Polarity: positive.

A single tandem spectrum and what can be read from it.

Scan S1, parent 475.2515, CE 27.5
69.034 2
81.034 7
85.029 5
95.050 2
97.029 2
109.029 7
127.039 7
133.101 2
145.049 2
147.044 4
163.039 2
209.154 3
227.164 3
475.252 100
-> Low-mass fragments fit 133.101 C10H13+, 127.039 C6H7O3+, 109.029 C6H5O2+, 97.029 C5H5O2+, 95.050 C6H7O+, 85.029 C4H5O2+, 81.034 C5H5O+. Candidate ion formulas, none certain: C27H39O5S+ (91% of fragment height); C21H40NaO10+ (91% of fragment height).
